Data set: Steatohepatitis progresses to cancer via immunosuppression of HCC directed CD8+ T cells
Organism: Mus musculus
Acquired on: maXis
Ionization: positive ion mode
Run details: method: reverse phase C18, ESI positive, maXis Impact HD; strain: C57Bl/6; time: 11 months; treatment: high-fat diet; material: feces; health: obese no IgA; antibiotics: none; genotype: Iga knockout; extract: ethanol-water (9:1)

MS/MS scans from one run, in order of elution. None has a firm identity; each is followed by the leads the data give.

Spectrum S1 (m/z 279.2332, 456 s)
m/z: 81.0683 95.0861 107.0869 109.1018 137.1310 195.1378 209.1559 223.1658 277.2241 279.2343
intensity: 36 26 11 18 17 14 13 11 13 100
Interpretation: By mass alone: 109.1018 C8H13+, 95.0861 C7H11+. No formula scored well. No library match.

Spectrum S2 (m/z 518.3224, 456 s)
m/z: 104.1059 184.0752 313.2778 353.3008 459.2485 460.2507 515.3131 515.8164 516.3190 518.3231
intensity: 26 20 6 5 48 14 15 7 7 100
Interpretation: Probably LPC 16:0, C24H50NO7P, as [M+Na]+. Confidence 0.75.
Peak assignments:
  m/z 104.1059 C5H14NO+
  m/z 184.0752 C12H10NO+
  m/z 313.2778 C22H35N+•
  m/z 353.3008 C20H42NaO3+ loss of C4H8NO4P
  m/z 459.2485 C21H41NaO7P+ loss of C3H9N
  m/z 518.3231 C24H50NNaO7P+ precursor

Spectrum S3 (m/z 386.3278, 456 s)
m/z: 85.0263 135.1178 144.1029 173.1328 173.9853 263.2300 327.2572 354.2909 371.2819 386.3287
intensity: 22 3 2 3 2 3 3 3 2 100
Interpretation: Composition C22H44NO4+; not identified further.

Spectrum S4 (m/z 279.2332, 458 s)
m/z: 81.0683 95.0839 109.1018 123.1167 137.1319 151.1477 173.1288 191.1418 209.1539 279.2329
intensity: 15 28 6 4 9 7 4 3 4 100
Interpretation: Composition C18H31O2+; not identified further. This scan alone may not settle the call.

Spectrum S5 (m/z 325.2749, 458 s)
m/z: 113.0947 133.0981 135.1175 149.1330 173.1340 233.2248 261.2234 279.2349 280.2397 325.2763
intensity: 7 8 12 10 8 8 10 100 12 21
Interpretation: Composition C20H37O3+; not identified further. This scan alone may not settle the call. Much of the strong signal is not assigned to this ion.

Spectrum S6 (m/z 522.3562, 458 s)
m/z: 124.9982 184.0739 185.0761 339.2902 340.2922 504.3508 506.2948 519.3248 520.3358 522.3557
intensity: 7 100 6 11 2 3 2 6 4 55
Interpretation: Composition C26H53NO7P+; not identified further. This scan alone may not settle the call. Confidence 0.98.
Peak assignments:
  m/z 184.0739 C5H15NO4P+
  m/z 339.2902 C21H39O3+ loss of C5H14NO4P
  m/z 522.3557 C26H53NO7P+ precursor

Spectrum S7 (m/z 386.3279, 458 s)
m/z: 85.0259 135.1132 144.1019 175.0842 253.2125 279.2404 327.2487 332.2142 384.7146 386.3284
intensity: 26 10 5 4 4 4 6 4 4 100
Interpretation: Best ion formula, uncertain: C22H44NO4+. This scan alone may not settle the call.

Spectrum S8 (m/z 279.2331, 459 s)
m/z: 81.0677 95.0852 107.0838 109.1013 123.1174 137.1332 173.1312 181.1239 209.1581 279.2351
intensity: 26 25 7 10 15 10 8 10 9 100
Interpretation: By mass alone: 137.1332 C10H17+, 123.1174 C9H15+, 109.1013 C8H13+, 95.0852 C7H11+. No formula scored well. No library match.

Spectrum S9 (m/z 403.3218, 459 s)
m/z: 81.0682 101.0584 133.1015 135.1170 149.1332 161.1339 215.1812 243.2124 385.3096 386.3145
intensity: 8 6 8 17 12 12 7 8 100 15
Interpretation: Tentatively CCOC(=O)CCC(C)C1CCC2C3CC(O)C4CC(O)CCC4(C)C3CCC12C or a related isomer (C26H44O4, [M+H-H2O]+). Confidence 0.52.
Possible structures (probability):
  CCOC(=O)CCC(C)C1CCC2C3CC(O)C4CC(O)CCC4(C)C3CCC12C as [M+H-H2O]+, p=0.28
  CCOC(=O)CCC(C)C1CCC2C3CC=C4CC(O)CCC4(C)C3CCC12C as [M+H]+, p=0.16
  CCOC(=O)CCC(C)C1CCC2C3C(O)CC4CC(O)CCC4(C)C3CCC12C as [M+H-H2O]+, p=0.12
  CCOC(=O)CCC(C)C1CCC2C3CCC4CC(O)CCC4(C)C3CC(O)C12C as [M+H-H2O]+, p=0.06
  not listed, p=0.38
Peak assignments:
  m/z 133.1015 C10H13+
  m/z 135.1170 C10H15+
  m/z 149.1332 C11H17+
  m/z 243.2124 C18H27+ loss of C8H16O3
  m/z 385.3096 C26H41O2+ loss of H2O

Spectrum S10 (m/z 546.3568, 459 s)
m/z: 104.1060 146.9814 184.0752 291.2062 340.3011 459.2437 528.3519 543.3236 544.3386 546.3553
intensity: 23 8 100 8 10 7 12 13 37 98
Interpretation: A weak lead: LPC 20:3, C28H52NO7P, [M+H]+. Confidence 0.65.
Peak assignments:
  m/z 104.1060 C5H14NO+
  m/z 184.0752 C12H10NO+
  m/z 546.3553 C28H53NO7P+ precursor

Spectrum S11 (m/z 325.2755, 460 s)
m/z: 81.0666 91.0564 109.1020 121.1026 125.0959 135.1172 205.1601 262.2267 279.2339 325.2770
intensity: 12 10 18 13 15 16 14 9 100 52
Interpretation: Mass differences fit C2H6O to 279.2339. Tentative formulas, best first: C20H37O3+, score 0.59. If C20H37O3+: fragments: 279.2339 C18H31O2+, 135.1172 C10H15+, 125.0959 C8H13O+, 109.1020 C8H13+. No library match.

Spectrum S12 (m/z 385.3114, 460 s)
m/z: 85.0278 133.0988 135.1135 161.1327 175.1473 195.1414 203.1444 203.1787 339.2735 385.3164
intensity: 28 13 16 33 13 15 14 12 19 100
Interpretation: By mass alone: 161.1327 C12H17+, 85.0278 C4H5O2+. No formula scored well. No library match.

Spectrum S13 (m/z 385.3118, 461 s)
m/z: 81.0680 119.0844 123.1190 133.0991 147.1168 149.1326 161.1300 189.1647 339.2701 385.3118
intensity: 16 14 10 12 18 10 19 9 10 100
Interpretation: Best ion formula, uncertain: C26H41O2+.

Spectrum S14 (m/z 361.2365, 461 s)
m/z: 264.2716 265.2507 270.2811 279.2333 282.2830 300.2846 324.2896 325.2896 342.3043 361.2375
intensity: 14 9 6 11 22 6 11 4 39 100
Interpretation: Best ion formula, uncertain: C20H34NaO4+. Another ion of the same compound would help confirm this.

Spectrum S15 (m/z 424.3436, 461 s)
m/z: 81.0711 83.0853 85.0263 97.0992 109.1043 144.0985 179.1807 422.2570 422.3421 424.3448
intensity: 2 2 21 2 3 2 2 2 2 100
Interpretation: Composition C25H46NO4+; not identified further.

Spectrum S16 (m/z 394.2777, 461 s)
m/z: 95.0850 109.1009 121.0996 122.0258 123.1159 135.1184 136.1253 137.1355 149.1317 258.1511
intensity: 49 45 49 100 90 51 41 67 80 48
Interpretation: Best ion formula, uncertain: C23H40NO2S+.

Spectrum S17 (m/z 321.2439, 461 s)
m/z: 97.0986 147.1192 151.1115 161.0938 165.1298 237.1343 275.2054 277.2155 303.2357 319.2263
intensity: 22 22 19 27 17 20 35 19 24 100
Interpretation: C20H33O3+; most likely C20H32O3 as [M+H]+. No structure assigned. Much of the strong signal is not assigned to this ion.

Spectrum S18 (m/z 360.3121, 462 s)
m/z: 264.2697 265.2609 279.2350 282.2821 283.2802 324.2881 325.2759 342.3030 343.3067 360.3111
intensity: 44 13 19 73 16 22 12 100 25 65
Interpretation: Composition C20H42NO4+; not identified further. This scan alone may not settle the call.

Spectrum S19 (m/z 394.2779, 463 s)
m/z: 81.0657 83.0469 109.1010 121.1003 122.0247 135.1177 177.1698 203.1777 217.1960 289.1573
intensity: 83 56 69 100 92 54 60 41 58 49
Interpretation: Best ion formula, uncertain: C23H40NO2S+.

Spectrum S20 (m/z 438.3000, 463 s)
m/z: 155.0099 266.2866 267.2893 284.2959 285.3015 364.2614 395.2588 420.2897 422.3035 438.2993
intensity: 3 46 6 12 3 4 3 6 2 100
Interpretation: Composition C21H45NO6P+; not identified further.

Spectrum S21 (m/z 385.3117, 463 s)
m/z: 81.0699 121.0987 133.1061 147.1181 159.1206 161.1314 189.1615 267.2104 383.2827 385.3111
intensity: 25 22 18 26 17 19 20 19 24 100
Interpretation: Best ion formula, uncertain: C26H41O2+.

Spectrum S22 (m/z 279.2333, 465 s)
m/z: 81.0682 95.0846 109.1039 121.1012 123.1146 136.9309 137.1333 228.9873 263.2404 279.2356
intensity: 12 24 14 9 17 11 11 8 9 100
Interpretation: By mass alone: 137.1333 C10H17+, 121.1012 C9H13+. No formula scored well. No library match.

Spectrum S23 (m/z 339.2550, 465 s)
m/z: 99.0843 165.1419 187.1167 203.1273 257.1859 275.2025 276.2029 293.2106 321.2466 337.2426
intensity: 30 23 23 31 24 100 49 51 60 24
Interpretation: Best ion formula, uncertain: C20H35O4+. Much of the strong signal is not assigned to this ion.

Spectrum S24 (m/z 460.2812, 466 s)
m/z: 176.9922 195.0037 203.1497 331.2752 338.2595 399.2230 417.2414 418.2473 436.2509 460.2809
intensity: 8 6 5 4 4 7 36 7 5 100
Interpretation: Best ion formula, uncertain: C21H44NNaO6P+.

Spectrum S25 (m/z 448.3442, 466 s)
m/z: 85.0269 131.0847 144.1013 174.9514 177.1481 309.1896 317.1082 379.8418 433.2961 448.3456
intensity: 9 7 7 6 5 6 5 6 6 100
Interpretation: Best ion formula, uncertain: C27H46NO4+.

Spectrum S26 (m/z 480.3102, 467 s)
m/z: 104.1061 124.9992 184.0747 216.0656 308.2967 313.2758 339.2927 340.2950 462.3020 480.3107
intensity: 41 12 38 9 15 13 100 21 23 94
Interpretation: Composition C23H47NO7P+; not identified further.

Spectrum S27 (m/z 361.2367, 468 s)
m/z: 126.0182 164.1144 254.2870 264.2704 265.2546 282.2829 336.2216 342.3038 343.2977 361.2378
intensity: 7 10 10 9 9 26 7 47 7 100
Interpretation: Best ion formula, uncertain: C20H34NaO4+. Another ion of the same compound would help confirm this.

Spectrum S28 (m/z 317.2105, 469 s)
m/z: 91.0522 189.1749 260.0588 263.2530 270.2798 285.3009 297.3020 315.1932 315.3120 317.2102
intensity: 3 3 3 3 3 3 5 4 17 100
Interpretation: Best ion formula, uncertain: C20H29O3+. This scan alone may not settle the call.

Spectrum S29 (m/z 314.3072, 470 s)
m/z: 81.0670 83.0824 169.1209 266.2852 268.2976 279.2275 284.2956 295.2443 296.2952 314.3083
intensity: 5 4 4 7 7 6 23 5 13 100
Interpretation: Mass differences fit H2O to 296.2952, CH2O to 284.2956. Tentative formulas, best first: C19H40NO2+, score 0.41. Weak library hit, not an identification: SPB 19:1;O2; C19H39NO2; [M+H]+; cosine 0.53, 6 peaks.

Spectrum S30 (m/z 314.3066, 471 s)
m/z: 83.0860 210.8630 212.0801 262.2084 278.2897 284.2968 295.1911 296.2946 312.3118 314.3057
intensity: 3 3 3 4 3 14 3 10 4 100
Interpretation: Composition C19H40NO2+; not identified further.

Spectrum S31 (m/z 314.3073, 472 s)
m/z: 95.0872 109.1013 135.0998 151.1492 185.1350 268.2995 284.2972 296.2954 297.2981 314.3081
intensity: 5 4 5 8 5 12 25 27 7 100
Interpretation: Mass differences fit H2O to 296.2954, CH2O to 284.2972. By mass alone: 109.1013 C8H13+. No formula scored well. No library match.

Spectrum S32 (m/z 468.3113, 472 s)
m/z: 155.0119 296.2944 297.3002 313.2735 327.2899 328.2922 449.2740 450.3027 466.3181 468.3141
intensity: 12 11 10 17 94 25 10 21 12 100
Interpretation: Tentative formulas, best first: C29H42NO4+, score 0.92. If C29H42NO4+: peaks explained: 450.3027 C29H40NO3+, 313.2735 C19H37O3+. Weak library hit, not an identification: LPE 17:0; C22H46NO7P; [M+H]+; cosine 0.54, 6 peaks.

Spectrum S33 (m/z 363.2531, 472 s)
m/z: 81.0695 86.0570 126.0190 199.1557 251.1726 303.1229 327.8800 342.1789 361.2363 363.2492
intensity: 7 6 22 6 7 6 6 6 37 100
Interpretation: By mass alone: 126.0190 C5H4NO3+, 81.0695 C6H9+. No formula scored well. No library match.

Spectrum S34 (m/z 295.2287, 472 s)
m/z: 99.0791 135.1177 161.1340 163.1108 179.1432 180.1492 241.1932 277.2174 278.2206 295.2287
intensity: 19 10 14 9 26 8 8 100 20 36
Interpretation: Composition C18H31O3+; not identified further. This scan alone may not settle the call. Confidence 0.98.
Peak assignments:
  m/z 135.1177 C10H15+ loss of C8H16O3
  m/z 163.1108 C11H15O+ loss of C7H16O2
  m/z 179.1432 C12H19O+ loss of C6H12O2
  m/z 277.2174 C18H29O2+ loss of H2O
  m/z 295.2287 C18H31O3+ precursor
